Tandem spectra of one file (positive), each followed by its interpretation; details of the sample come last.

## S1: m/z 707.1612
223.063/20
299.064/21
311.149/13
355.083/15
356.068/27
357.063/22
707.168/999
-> Reads as siloxane background ion. This scan alone may not settle the call. RT 571 s.

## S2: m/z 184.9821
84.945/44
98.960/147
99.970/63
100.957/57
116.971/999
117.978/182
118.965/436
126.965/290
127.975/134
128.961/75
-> Reads as inorganic or metal-containing ion. RT 643 s.

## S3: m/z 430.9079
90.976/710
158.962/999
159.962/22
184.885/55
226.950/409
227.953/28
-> Reads as inorganic or metal-containing ion. RT 727 s.

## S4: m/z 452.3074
95.060/165 [C5H7N2+]
110.070/586 [C5H8N3+]
130.065/56 [C9H8N+]
147.118/86
156.076/260 [C6H10N3O2+]
163.111/73 [C11H15O+]
209.048/54
217.128/56
368.886/59
406.307/251 [C23H40N3O3+ loss of CH2O2]
407.311/122
452.311/999 [C24H42N3O5+ (precursor)]
-> Likely formula C24H41N3O5 ([M+H]+, ion C24H42N3O5+). RT 258 s.
Candidates for C24H41N3O5 [M+H]+, with the chance of each: 22% O=C(O)CCCCCCCCCCCCCCCCC(=O)NC(Cc1cnc[nH]1)C(=O)O (in silico) | 78% not listed

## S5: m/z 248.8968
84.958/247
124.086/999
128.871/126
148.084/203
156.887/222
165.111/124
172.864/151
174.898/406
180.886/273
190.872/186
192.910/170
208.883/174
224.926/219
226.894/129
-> Reads as inorganic or metal-containing ion. RT 737 s.

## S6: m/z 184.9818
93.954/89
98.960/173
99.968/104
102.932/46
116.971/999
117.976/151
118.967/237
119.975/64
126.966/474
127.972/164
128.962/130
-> Reads as inorganic or metal-containing ion. RT 628 s.

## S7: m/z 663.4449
197.079/39
226.947/31
383.141/98 [C22H24O4P+]
439.203/276 [C26H32O4P+]
440.209/97
495.266/999 [C30H40O4P+]
496.272/347
497.280/60 [C30H42O4P+]
551.329/721 [C34H48O4P+]
552.332/281
553.344/65 [C34H50O4P+]
607.390/370 [C38H56O4P+ loss of C4H8]
608.392/163
663.450/194 [C42H64O4P+ (precursor)]
-> [M+H]+ of C42H63O4P, probably Tris(2,4-di-tert-butylphenyl)phosphate, CC(C)(C)c1ccc(OP(=O)(Oc2ccc(C(C)(C)C)cc2C(C)(C)C)Oc2ccc(C(C)(C)C)cc2C(C)(C)C)c(C(C)(C)C)c1. Likely class: Organic phosphoric acids and derivatives. RT 672 s.
Candidates for C42H63O4P [M+H]+, with the chance of each: 83% Tris(2,4-di-tert-butylphenyl)phosphate, CC(C)(C)c1ccc(OP(=O)(Oc2ccc(C(C)(C)C)cc2C(C)(C)C)Oc2ccc(C(C)(C)C)cc2C(C)(C)C)c(C(C)(C)C)c1 | 17% not listed

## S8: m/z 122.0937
66.045/8
77.038/59 [C6H5+ loss of C2H7N]
79.053/188 [C6H7+ loss of C2H5N]
80.054/26
81.069/37 [C6H9+ loss of C2H3N]
92.048/10
94.063/18
95.049/32
105.044/49
106.064/285 [C7H8N+ loss of CH4]
107.071/223
108.077/17
120.080/109
122.095/999 [C8H12N+ (precursor)]
-> Likely formula C8H11N ([M+H]+, ion C8H12N+). RT 729 s.
Candidates for C8H11N [M+H]+, with the chance of each: 21% 2,4,6-Trimethylpyridine, Cc1cc(C)nc(C)c1 | 4% 3,5-Xylidine, Cc1cc(C)cc(N)c1 | 3% 2,3-Xylidine, Cc1cccc(N)c1C | 3% 2,4-Dimethylaniline, Cc1ccc(N)c(C)c1 | 69% not listed

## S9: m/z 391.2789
105.069/224 [C8H9+]
133.100/250 [C10H13+]
145.100/204 [C11H13+]
147.115/244 [C11H15+]
159.115/671 [C12H15+]
161.131/211 [C12H17+]
173.131/192 [C13H17+]
199.146/220 [C15H19+]
213.162/164 [C16H21+]
337.250/206 [C24H33O+ loss of 3 H2O]
355.262/999 [C24H35O2+ loss of 2 H2O]
356.265/198
373.272/173 [C24H37O3+ loss of H2O]
389.251/834
-> Likely formula C24H38O4 ([M+H]+, ion C24H39O4+). Likely class: Steroids and steroid derivatives. RT 296 s.
Candidates for C24H38O4 [M+H]+, with the chance of each: 6% 3beta,7beta-Dihydroxychol-5-en-24-oic Acid, CC(CCC(=O)O)C1CCC2C3C(O)C=C4CC(O)CCC4(C)C3CCC12C | 6% CC(CCC(=O)O)C1CCC2C3CC(=O)C4CC(O)CCC4(C)C3CCC12C | 88% not listed

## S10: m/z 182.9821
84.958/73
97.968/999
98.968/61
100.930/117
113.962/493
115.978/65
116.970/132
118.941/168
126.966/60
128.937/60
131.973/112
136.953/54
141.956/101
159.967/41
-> Reads as inorganic or metal-containing ion. RT 741 s.

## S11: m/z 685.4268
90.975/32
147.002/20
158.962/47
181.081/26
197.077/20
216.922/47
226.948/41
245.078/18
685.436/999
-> Reads as siloxane background ion. This scan alone may not settle the call. RT 702 s.

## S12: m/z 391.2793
109.099/154 [C8H13+]
133.100/181 [C10H13+]
135.116/257 [C10H15+]
145.101/172 [C11H13+]
147.115/300 [C11H15+]
159.116/599 [C12H15+]
161.131/354 [C12H17+]
173.132/177 [C13H17+]
175.147/160 [C13H19+]
177.128/170 [C12H17O+]
199.147/166 [C15H19+]
337.251/210 [C24H33O+ loss of 3 H2O]
355.262/999 [C24H35O2+ loss of 2 H2O]
356.265/170
-> Likely formula C24H38O4 ([M+H]+, ion C24H39O4+). Likely class: Steroids and steroid derivatives. RT 288 s.
Candidates, with the chance of each: 16% CC(CCC(=O)O)C1CCC2C3CC(=O)C4CC(O)CCC4(C)C3CCC12C as [M+H]+ | 6% 3beta,7beta-Dihydroxychol-5-en-24-oic Acid, CC(CCC(=O)O)C1CCC2C3C(O)C=C4CC(O)CCC4(C)C3CCC12C as [M+H]+ | 4% Muricholic acid, CC(CCC(=O)O)C1CCC2C3C(O)C(O)C4CC(O)CCC4(C)C3CCC12C as [M+H-H2O]+ | 4% 12alpha-hydroxy-3-oxo-5beta-cholan-24-oate, CC(CCC(=O)O)C1CCC2C3CCC4CC(=O)CCC4(C)C3CC(O)C12C as [M+H]+ | 70% not listed

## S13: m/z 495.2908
112.111/62 [C7H14N+]
129.138/83 [C7H17N2+]
155.116/113 [C8H15N2O+]
225.091/77 [C15H13O2+]
271.095/54
350.174/38 [C22H24NO3+]
421.213/67 [C25H29N2O4+ loss of C3H10N2]
422.208/33 [C24H28N3O4+ loss of C4H11N]
452.251/73 [C26H34N3O4+ loss of C2H5N]
466.270/342 [C27H36N3O4+ loss of CH3N]
467.273/100
478.273/95 [C28H36N3O4+ loss of NH3]
479.276/64
495.297/999 [C28H39N4O4+ (precursor)]
-> Likely formula C28H38N4O4 ([M+H]+, ion C28H39N4O4+). Likely class: Macrolactams. This scan alone may not settle the call. RT 168 s.
Candidates for C28H38N4O4 [M+H]+, with the chance of each: 12% O=C1CC2NCCCNCCCCN(CCCN1)C(=O)CCc1ccc(O)c(c1)Oc1ccc2cc1 (in silico) | 88% not listed

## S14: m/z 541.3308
112.113/71 [C7H14N+]
129.136/156 [C7H17N2+]
151.075/69 [C9H11O2+]
155.114/72
156.083/65
191.070/753 [C11H11O3+]
192.073/90
206.119/86 [C12H16NO2+]
248.126/89 [C14H18NO3+]
303.172/69
360.235/62
362.244/74
377.253/279
541.336/999 [C30H45N4O5+ (precursor)]
-> Likely formula C30H44N4O5 ([M+H]+, ion C30H45N4O5+). RT 173 s.

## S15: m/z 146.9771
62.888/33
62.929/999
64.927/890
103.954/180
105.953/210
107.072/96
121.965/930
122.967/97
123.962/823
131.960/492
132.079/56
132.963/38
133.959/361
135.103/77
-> Reads as inorganic or metal-containing ion. RT 726 s.

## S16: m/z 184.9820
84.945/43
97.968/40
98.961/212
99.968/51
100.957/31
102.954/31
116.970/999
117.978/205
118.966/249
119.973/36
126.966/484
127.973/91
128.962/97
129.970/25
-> Reads as inorganic or metal-containing ion. RT 731 s.

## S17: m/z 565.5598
184.885/57
281.298/174
282.278/884 [C18H36NO+]
283.285/92
299.305/219 [C18H39N2O+]
309.325/210 [C20H41N2+]
310.309/999 [C20H40NO+]
311.311/161
327.338/128 [C20H43N2O+]
-> [M+H]+ of C36H72N2O2; probably N-[2-(hexadecanoylamino)ethyl]octadecanamide, CCCCCCCCCCCCCCCCCC(=O)NCCNC(=O)CCCCCCCCCCCCCCC or a near isomer. Likely class: Fatty Acyls. RT 580 s.
Candidates for C36H72N2O2 [M+H]+, with the chance of each: 73% N-[2-(hexadecanoylamino)ethyl]octadecanamide, CCCCCCCCCCCCCCCCCC(=O)NCCNC(=O)CCCCCCCCCCCCCCC | 27% not listed

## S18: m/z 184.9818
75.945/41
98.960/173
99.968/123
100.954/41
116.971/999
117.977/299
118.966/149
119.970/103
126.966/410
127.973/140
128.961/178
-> Reads as inorganic or metal-containing ion. RT 661 s.

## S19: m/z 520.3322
86.095/87 [C5H12N+]
93.067/22
104.106/206 [C5H14NO+]
124.998/72 [C2H6O4P+]
184.072/999 [C5H15NO4P+]
185.075/72
318.879/25
337.273/26
479.314/176 [C24H48O7P+ loss of C2H3N]
480.316/69
481.329/63 [C24H50O7P+ loss of C2HN]
502.325/35
503.329/25
-> Tentatively the lipid LPC 18:2 (C26H50NO7P, [M+H]+). RT 378 s.

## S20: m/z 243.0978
79.053/58 [C6H7+]
95.050/62 [C6H7O+]
103.052/52 [C8H7+]
105.043/53
105.069/668 [C8H9+]
107.047/421 [C7H7O+]
115.055/32
121.063/53 [C8H9O+]
123.042/834 [C7H7O2+]
131.047/75 [C9H7O+]
133.063/999 [C9H9O+]
134.067/99
137.060/47 [C8H9O2+]
149.058/67 [C9H9O2+ loss of C6H6O]
-> Tentatively Equol, Oc1ccc(C2COc3cc(O)ccc3C2)cc1 (C15H14O3, [M+H]+). Likely class: Isoflavonoids. RT 263 s.
Candidates for C15H14O3 [M+H]+, with the chance of each: 62% Equol, Oc1ccc(C2COc3cc(O)ccc3C2)cc1 | 4% 3-(3-hydroxyphenyl)-3,4-dihydro-2H-1-benzopyran-7-ol, Oc1cccc(C2COc3cc(O)ccc3C2)c1 | 34% not listed

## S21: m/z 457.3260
145.101/377 [C11H13+]
149.094/999 [C10H13O+]
149.134/311
175.147/501 [C13H19+]
185.130/267 [C14H17+]
187.146/274 [C14H19+]
189.163/503 [C14H21+]
199.150/414
231.135/312 [C15H19O2+]
393.318/255 [C28H41O+ loss of CH2O2 + H2O]
401.286/401
411.325/255 [C28H43O2+ loss of CH2O2]
421.312/328 [C29H41O2+ loss of 2 H2O]
439.319/325 [C29H43O3+ loss of H2O]
-> Likely formula C29H44O4 ([M+H]+, ion C29H45O4+). RT 395 s.
Candidates for C29H44O4 [M+H]+, with the chance of each: 11% 30-Norhederagenin, C=C1CCC2(C(=O)O)CCC3(C)C(=CCC4C5(C)CCC(O)C(C)(CO)C5CCC43C)C2C1 | 4% CC(C)=CCCC1=C2C(CC3(C)C2CC(O)C2C4(C)CCC(O)C(C)C4CCC23C)OC1=O | 85% not listed

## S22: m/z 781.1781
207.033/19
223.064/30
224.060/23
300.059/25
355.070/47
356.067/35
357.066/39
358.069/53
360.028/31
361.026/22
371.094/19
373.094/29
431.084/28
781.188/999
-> Reads as siloxane background ion. This scan alone may not settle the call. RT 598 s.

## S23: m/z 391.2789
145.100/601 [C11H13+]
147.116/172 [C11H15+]
149.132/223 [C11H17+]
159.115/145 [C12H15+]
161.132/110 [C12H17+]
199.147/275 [C15H19+]
201.163/189 [C15H21+]
213.163/167 [C16H21+]
215.178/189 [C16H23+]
227.179/104 [C17H23+]
309.257/999 [C23H33+ loss of CH6O4]
310.261/205
337.253/204 [C24H33O+ loss of 3 H2O]
355.263/536 [C24H35O2+ loss of 2 H2O]
-> Tentatively 12-Ketolithocholic acid, CC(CCC(=O)O)C1CCC2C3CCC4CC(O)CCC4(C)C3CC(=O)C12C (C24H38O4, [M+H]+). Likely class: Steroids and steroid derivatives. RT 338 s.
Candidates for C24H38O4 [M+H]+, with the chance of each: 56% 12-Ketolithocholic acid, CC(CCC(=O)O)C1CCC2C3CCC4CC(O)CCC4(C)C3CC(=O)C12C | 5% CC(CC(O)C(=O)O)C1CCC2C3CCC4CCCCC4(C)C3CC(=O)C12C | 4% 7beta-Hydroxy-12-oxo-5beta-cholan-24-oic Acid, CC(CCC(=O)O)C1CCC2C3C(O)CC4CCCCC4(C)C3CC(=O)C12C | 35% not listed

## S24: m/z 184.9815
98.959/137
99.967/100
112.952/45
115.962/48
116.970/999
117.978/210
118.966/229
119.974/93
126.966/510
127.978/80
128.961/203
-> Reads as inorganic or metal-containing ion. RT 659 s.

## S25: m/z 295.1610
95.062/73 [C5H7N2+]
96.064/47
107.049/59 [C7H7O+]
121.072/59
133.074/249 [C8H9N2+]
136.075/68 [C8H10NO+]
159.088/49
177.100/121 [C10H13N2O+]
195.112/999 [C10H15N2O2+]
196.115/206
214.919/47
232.926/60
295.164/894 [C15H23N2O4+ (precursor)]
-> Best ion formula, uncertain: C15H23N2O4+. RT 135 s.

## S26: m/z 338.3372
69.069/362 [C5H9+]
83.085/999 [C6H11+]
95.085/795 [C7H11+]
97.063/537 [C6H9O+]
97.100/814 [C7H13+]
100.076/587 [C5H10NO+]
107.085/614 [C8H11+]
109.100/531 [C8H13+]
111.078/407
114.091/590 [C6H12NO+]
121.099/659 [C9H13+]
135.115/663 [C10H15+]
149.132/732 [C11H17+]
321.314/359 [C22H41O+ loss of NH3]
-> Likely formula C22H43NO ([M+H]+, ion C22H44NO+). Likely class: Fatty Acyls. RT 582 s.

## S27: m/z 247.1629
100.968/28
116.966/29
124.085/999 [C6H10N3+]
125.088/63
148.086/215 [C8H10N3+ loss of C4H9N3]
165.113/122 [C8H13N4+ loss of C4H6N2]
189.113/35
203.137/31
-> Best ion formula, uncertain: C12H19N6+. RT 495 s.

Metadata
Organism or sample type: Mus musculus
Mass spectrometer: maXis
Preparation in this study: Samples extracted in 1:1 methanol/water with sulfamethazine, homogenized, dried and resuspended with sulfadimethoxine; C18 reversed-phase UHPLC-MS/MS on a Q-Exactive.
Treatment: activating DREADD virus with C21
Material: feces
Genotype: TH-Cre
Time: day 1 of C21
Tags: mouse, enteric nervous system
